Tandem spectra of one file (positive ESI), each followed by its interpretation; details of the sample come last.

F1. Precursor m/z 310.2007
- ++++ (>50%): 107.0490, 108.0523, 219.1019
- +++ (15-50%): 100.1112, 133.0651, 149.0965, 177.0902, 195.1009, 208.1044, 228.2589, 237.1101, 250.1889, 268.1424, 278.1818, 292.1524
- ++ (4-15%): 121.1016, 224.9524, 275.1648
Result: Losses from the precursor: H2O + NH3 to 275.1648. Composition C17H28NO4+; not identified further. Observed at 11.6 min.

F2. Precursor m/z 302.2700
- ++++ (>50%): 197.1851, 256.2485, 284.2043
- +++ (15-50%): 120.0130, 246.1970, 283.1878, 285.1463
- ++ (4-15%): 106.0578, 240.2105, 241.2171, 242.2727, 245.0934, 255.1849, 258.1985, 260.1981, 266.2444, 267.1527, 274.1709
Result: Tentative composition C17H36NO3+. A better scan would help confirm this. Much of the strong signal is not assigned to this ion. Observed at 11.7 min.

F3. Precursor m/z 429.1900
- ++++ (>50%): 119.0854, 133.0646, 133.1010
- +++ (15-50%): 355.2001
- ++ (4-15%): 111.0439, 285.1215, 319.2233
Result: Tentative composition C24H29O7+. Estimated probability 0.64. Observed at 11.5 min.

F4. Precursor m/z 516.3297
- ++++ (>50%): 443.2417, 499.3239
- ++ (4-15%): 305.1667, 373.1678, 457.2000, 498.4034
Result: Ranked ion formulas (unconfirmed): C23H51NO9P+ (score 0.13, explains 55%). Observed at 11.5 min.

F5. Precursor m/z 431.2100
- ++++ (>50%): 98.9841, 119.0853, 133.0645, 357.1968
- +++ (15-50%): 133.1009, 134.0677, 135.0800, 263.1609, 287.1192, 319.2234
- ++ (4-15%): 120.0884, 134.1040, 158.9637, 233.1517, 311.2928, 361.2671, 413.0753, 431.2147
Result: Low-mass fragments fit 133.1009 C10H13+, 119.0853 C9H11+. Observed at 11.6 min.

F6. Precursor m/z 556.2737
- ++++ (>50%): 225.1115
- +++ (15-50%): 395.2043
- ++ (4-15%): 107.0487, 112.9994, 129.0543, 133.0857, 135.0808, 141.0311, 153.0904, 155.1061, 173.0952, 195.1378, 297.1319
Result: Tentative composition C27H42NO11+. Estimated probability 0.53. Observed at 11.7 min.

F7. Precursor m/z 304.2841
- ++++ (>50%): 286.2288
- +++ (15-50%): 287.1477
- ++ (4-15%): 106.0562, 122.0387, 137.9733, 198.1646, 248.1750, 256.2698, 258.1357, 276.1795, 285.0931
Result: Tentative composition C17H38NO3+. A better scan would help confirm this. Much of the strong signal is not assigned to this ion. Observed at 11.7 min.

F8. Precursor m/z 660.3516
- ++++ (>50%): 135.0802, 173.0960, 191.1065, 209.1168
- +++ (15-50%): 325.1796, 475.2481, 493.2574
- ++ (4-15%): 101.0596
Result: Assigned ions: 209.1168 C12H17O3+, 191.1065 C12H15O2+, 173.0960 C12H13O+, 135.0802 C9H11O+. Likely CC(C)(c1ccc(OCC(O)CO)cc1)c1ccc(OCC(O)COc2ccc(C(C)(C)c3ccc(OCC4CO4)cc3)cc2)cc1 (C39H46O8, [M+NH4]+). Estimated probability 0.77. Observed at 11.6 min.
Structure candidates for C39H46O8 [M+NH4]+, most likely first: CC(C)(c1ccc(OCC(O)CO)cc1)c1ccc(OCC(O)COc2ccc(C(C)(C)c3ccc(OCC4CO4)cc3)cc2)cc1 (0.77); other (0.23)

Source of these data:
Sample origin: Homo sapiens
MS platform: LTQ Orbitrap Velos
Preparation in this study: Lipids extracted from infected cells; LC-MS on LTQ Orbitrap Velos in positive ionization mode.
Dose: MOI 5
Time: 12 h post-infection
Strain: 2B4
Material: cells
Method: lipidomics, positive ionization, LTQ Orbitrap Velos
Treatment: icSARS-CoV delta ORF6 mutant infection
Title: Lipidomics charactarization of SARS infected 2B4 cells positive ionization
